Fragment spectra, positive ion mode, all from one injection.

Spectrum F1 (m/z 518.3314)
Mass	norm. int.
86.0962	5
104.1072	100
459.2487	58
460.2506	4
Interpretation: By mass alone: 104.1072 C5H14NO+. Often a marker: 104.1072 (choline); isomers are possible. Candidate ion formulas, none certain: C26H49NO7P+, score 0.14. Observed at 213 s.

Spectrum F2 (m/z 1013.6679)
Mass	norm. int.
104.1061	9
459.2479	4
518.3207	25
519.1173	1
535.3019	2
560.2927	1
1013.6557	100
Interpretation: Ion formula C48H100N2NaO14P2+; adduct and structure open. This scan alone may not settle the call. Observed at 215 s.
Peak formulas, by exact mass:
  1013.6557 precursor
  104.1061 C5H14NO+

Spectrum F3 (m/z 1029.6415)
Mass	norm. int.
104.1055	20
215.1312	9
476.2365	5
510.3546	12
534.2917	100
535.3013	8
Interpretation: Ion formula probably C48H100KN2O14P2+. Another ion of the same compound would help confirm this. Observed at 216 s.

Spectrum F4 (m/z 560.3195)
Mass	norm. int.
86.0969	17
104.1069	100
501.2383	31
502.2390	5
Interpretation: Likely the lipid LPC 18:1 (C26H52NO7P, [M+K]+). Observed at 217 s.
Peak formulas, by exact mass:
  501.2383 C23H43KO7P+
  104.1069 C5H14NO+
  86.0969 C5H12N+

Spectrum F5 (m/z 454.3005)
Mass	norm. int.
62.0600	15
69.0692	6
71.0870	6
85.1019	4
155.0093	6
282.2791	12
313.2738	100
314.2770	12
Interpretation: Likely the lipid LPE 16:0 (C21H44NO7P, [M+H]+). Observed at 218 s.
Peak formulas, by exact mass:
  313.2738 C19H37O3+
  282.2791 C18H36NO+
  155.0093 C3H8O5P+
  85.1019 C6H13+
  69.0692 C5H9+
  62.0600 C2H8NO+

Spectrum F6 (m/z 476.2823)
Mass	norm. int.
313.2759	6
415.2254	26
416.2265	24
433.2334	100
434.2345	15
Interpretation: Candidate ion formulas, none certain: C23H43NO7P+, score 0.13. Observed at 220 s.

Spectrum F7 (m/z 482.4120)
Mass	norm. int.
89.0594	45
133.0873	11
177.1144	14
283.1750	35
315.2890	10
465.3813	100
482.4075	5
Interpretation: C25H56NO7+; most likely C25H52O7 as [M+NH4]+. No structure assigned. Observed at 223 s.

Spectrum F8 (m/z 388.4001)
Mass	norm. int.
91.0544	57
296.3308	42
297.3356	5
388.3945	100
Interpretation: Likely N-Benzyldimethylstearyl ammonium, CCCCCCCCCCCCCCCCCC[N+](C)(C)Cc1ccccc1 or a close isomer (C27H50N, [M]+). Class: Benzene and substituted derivatives. Observed at 228 s.
Peak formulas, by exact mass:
  388.3945 precursor
  296.3308 C20H42N+
  91.0544 C7H7+
Ranked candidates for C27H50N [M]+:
  N-Benzyldimethylstearyl ammonium, CCCCCCCCCCCCCCCCCC[N+](C)(C)Cc1ccccc1, p=83%
  benzyl-dimethyl-octadecan-2-ylazanium, CCCCCCCCCCCCCCCCC(C)[N+](C)(C)Cc1ccccc1, p=8%
  not listed, p=9%

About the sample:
Instrument: 6560 Q-TOF LC/MS
Study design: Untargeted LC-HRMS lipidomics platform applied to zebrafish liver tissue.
Run type: pooled QC
Project: Lipidomics of zebrafish liver tissues
Repository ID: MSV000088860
